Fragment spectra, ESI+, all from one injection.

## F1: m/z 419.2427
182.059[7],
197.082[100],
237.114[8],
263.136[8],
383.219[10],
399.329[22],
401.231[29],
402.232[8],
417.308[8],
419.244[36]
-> Tentative composition C24H35O6+. Elutes at 486 s.
Annotated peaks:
  197.082 C10H13O4+
  237.114 C13H17O4+
  383.219 C24H31O4+ (loss of 2 H2O)
  401.231 C24H33O5+ (loss of H2O)
  419.244 C24H35O6+ (precursor)

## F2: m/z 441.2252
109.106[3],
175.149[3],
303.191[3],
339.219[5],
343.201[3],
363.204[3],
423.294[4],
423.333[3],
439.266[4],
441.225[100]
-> Tentative composition C24H34NaO6+. This scan alone may not settle the call. Elutes at 484 s.

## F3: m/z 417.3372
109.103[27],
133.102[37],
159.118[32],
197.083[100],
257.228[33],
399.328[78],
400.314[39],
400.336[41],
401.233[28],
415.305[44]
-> Tentative composition C27H45O3+. Some main peaks are unassigned, so the spectrum may be mixed. Elutes at 488 s.

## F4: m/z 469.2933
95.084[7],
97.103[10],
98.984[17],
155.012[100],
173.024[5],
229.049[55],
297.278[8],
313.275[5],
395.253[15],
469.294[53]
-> Ion formula C22H46O8P+; adduct and structure open. Elutes at 493 s.

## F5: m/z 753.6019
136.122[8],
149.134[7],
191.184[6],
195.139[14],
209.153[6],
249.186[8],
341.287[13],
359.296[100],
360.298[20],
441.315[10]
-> Tentative composition C48H81O6+. Elutes at 490 s.
Annotated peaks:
  149.134 C11H17+
  195.139 C12H19O2+
  209.153 C13H21O2+
  249.186 C16H25O2+
  341.287 C24H37O+
  359.296 C24H39O2+

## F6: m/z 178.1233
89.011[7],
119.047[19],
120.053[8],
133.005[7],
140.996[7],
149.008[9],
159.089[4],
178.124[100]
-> Tentative composition C11H16NO+. This scan alone may not settle the call. Elutes at 486 s.

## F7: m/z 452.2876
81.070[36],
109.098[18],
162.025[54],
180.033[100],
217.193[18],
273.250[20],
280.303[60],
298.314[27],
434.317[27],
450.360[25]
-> Tentative composition C25H42NO4S+. This scan alone may not settle the call. Elutes at 493 s.

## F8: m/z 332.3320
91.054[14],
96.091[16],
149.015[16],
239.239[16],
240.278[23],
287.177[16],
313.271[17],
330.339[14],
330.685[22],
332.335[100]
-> Ion formula C23H42N+; adduct and structure open. This scan alone may not settle the call. Some main peaks are unassigned, so the spectrum may be mixed. Elutes at 497 s.

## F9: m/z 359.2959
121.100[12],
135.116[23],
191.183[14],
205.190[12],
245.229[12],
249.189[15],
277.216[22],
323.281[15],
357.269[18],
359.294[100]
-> Tentative composition C24H39O2+. Elutes at 488 s.

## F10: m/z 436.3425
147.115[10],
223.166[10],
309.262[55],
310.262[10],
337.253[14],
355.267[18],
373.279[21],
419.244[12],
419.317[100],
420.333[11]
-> Tentative composition C26H46NO4+. Elutes at 492 s.
Annotated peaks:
  147.115 C11H15+
  337.253 C24H33O+ (loss of C2H13NO3)
  419.317 C26H43O4+ (loss of NH3)

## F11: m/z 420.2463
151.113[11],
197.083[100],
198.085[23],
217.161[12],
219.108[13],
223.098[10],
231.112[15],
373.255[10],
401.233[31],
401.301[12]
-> Formula: undetermined. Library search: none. Elutes at 486 s.

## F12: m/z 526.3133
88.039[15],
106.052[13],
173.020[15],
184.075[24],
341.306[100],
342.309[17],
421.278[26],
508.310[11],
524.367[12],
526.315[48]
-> Probably LPS 18:0, C24H48NO9P, as [M+H]+. Elutes at 505 s.
Annotated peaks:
  88.039 C3H6NO2+
  173.020 C3H10O6P+
  341.306 C21H41O3+
  526.315 C24H49NO9P+ (precursor)

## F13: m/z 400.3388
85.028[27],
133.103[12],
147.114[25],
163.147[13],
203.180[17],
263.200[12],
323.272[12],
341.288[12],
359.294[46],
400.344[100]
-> Tentative composition C23H46NO4+. This scan alone may not settle the call. Elutes at 489 s.

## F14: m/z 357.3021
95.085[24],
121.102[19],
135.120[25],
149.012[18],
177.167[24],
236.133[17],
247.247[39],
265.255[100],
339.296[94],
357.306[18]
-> Ion formula C21H41O4+; adduct and structure open. Elutes at 507 s.

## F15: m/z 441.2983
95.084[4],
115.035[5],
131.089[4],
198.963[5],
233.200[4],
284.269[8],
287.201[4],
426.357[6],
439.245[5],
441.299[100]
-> Tentative composition C26H42NaO4+. Another ion of the same compound would help confirm this. Elutes at 483 s.

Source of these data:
Organism: Mus musculus
Instrument: maXis
Preparation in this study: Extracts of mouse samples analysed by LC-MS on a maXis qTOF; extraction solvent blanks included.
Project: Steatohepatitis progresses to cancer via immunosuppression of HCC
Keywords: HCC, NAFLD, NASH
